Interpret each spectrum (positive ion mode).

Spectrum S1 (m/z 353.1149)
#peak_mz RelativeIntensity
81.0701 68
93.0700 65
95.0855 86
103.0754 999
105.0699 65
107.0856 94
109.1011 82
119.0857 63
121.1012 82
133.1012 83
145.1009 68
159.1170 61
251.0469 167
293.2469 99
Ion formula probably C17H22O6P+. Class: Organic phosphoric acids and derivatives. This scan alone may not settle the call. RT = 9.3 min.
Annotated peaks: 81.0701: C6H9+; 93.0700: C7H9+; 95.0855: C7H11+; 103.0754: C5H11O2+; 105.0699: C8H9+; 107.0856: C8H11+; 109.1011: C8H13+; 119.0857: C9H11+; 121.1012: C9H13+; 133.1012: C10H13+; 145.1009: C11H13+; 159.1170: C12H15+; 251.0469: C12H12O4P+
Possible structures for C17H21O6P [M+H]+ (probability): COCCOCCOP(=O)(Oc1ccccc1)Oc1ccccc1 (in silico) 0.12; other 0.88

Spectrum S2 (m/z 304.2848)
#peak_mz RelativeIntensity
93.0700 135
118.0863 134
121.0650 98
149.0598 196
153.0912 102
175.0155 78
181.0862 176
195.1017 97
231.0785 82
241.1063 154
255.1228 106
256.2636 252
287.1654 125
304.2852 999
Composition C17H38NO3+; not identified further. RT = 9.2 min

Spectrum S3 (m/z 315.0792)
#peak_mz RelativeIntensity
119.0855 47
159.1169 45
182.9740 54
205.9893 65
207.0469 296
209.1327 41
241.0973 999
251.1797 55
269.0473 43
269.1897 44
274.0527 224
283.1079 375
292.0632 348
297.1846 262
Likely metal adduct ion. RT = 9.2 min

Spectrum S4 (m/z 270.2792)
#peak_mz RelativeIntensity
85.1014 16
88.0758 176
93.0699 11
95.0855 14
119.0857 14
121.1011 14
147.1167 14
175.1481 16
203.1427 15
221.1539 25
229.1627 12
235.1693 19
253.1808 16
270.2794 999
Ion C17H36NO+, likely [M+H]+ of C17H35NO; structure open. RT = 9.3 min.
Annotated peaks: 85.1014: C6H13+; 88.0758: C4H10NO+; 93.0699: C7H9+; 95.0855: C7H11+; 121.1011: C9H13+; 270.2794: C17H36NO+ (precursor)

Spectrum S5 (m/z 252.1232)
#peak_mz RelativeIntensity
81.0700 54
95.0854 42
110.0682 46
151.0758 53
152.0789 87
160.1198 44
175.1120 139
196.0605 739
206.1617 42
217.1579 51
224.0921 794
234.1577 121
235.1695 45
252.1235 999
Tentatively CCOC(=O)c1cc(C(=O)OCC)c(C)nc1C (C13H17NO4, [M+H]+). Class: Pyridines and derivatives. RT = 9.2 min.
Annotated peaks: 81.0700: C6H9+; 95.0854: C7H11+; 151.0758: C9H11O2+; 175.1120: C12H15O+ (loss of CH3NO3); 196.0605: C9H10NO4+ (loss of C4H8); 224.0921: C11H14NO4+ (loss of C2H4); 252.1235: C13H18NO4+ (precursor)
Possible structures for C13H17NO4 [M+H]+ (probability): CCOC(=O)c1cc(C(=O)OCC)c(C)nc1C 0.66; diethyl 2-ethylpyridine-3,5-dicarboxylate, CCOC(=O)c1cnc(CC)c(C(=O)OCC)c1 0.08; other 0.26

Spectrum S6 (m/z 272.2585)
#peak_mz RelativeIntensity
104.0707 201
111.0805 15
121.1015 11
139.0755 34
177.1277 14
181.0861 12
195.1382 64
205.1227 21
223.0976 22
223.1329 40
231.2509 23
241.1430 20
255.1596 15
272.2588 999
Ion C16H34NO2+, likely [M+H]+ of C16H33NO2; structure open. RT = 9.2 min

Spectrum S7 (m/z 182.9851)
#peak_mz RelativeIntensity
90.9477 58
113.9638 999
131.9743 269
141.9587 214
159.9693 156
Likely inorganic or metal-containing ion. RT = 9.1 min

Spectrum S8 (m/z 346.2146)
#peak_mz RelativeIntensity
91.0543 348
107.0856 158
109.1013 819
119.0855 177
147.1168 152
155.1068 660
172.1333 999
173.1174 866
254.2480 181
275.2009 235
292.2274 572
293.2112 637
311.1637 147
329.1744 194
Small ions: 173.1174 C9H17O3+, 172.1333 C9H18NO2+, 155.1068 C9H15O2+, 147.1168 C11H15+, 119.0855 C9H11+, 109.1013 C8H13+, 107.0856 C8H11+, 91.0543 C7H7+. Often a marker: 91.0543 (benzyl or tropylium); isomers are possible. No formula scored well. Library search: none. RT = 9.4 min

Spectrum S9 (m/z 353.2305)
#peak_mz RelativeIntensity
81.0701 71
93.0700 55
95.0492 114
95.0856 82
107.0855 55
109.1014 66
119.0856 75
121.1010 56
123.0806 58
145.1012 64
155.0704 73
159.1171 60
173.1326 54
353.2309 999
Ion formula probably C18H34NaO5+. This scan alone may not settle the call. RT = 9.2 min.
Annotated peaks: 81.0701: C6H9+; 93.0700: C7H9+; 95.0492: C6H7O+; 95.0856: C7H11+; 107.0855: C8H11+; 109.1014: C8H13+; 119.0856: C9H11+; 121.1010: C9H13+; 123.0806: C8H11O+; 145.1012: C11H13+; 155.0704: C8H11O3+; 159.1171: C12H15+; 173.1326: C13H17+; 353.2309: C18H34NaO5+ (precursor)

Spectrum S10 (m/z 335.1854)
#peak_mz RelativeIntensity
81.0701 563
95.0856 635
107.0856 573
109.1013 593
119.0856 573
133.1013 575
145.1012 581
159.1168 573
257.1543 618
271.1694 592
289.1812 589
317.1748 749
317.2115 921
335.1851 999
Composition C19H27O5+; not identified further. RT = 9.1 min.
Annotated peaks: 81.0701: C6H9+; 95.0856: C7H11+; 107.0856: C8H11+; 109.1013: C8H13+; 119.0856: C9H11+; 133.1013: C10H13+; 145.1012: C11H13+; 159.1168: C12H15+; 257.1543: C17H21O2+ (loss of C2H6O3); 271.1694: C18H23O2+ (loss of CH2O2 + H2O); 317.1748: C19H25O4+ (loss of H2O); 335.1851: C19H27O5+ (precursor)

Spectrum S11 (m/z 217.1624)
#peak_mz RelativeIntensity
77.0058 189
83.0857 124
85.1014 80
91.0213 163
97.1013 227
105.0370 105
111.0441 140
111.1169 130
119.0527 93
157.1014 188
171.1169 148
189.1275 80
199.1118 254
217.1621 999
Ion formula probably C12H25OS+. This scan alone may not settle the call. RT = 9.1 min

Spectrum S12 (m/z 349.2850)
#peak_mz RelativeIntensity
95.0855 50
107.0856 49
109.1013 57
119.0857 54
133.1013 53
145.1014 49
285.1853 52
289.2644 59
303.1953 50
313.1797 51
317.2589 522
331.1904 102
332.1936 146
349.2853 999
Ion formula probably C21H37N2O2+. RT = 9.1 min.
Annotated peaks: 95.0855: C7H11+; 107.0856: C8H11+; 109.1013: C8H13+; 119.0857: C9H11+; 133.1013: C10H13+; 145.1014: C11H13+; 289.2644: C19H33N2+ (loss of C2H4O2); 317.2589: C20H33N2O+ (loss of CH4O); 349.2853: C21H37N2O2+ (precursor)

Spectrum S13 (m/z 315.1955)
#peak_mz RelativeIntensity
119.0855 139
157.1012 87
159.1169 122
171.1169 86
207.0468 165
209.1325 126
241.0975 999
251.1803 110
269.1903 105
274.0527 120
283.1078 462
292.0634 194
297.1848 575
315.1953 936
Composition C20H27O3+; not identified further. RT = 9.3 min

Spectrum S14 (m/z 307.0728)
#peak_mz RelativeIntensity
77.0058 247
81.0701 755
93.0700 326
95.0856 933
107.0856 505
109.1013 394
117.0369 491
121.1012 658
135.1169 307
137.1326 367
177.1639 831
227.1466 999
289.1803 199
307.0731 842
Small ions: 121.1012 C9H13+, 109.1013 C8H13+, 107.0856 C8H11+, 95.0856 C7H11+, 93.0700 C7H9+, 81.0701 C6H9+. No formula scored well. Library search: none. RT = 9.2 min

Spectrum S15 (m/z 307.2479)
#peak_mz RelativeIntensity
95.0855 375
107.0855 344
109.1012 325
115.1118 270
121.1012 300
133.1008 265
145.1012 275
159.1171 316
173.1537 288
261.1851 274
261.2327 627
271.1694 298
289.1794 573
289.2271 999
Ion formula probably C16H35O5+. This scan alone may not settle the call. RT = 9.3 min

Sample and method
Source given for the study: environmental samples
Mass spectrometer: Q Exactive
Study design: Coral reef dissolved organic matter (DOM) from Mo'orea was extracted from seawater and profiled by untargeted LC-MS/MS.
Setting: coral reef, Mo'orea
Method: Q Exactive LC-MS/MS, PPL extract
Material: seawater DOM (PPL extract)
Project: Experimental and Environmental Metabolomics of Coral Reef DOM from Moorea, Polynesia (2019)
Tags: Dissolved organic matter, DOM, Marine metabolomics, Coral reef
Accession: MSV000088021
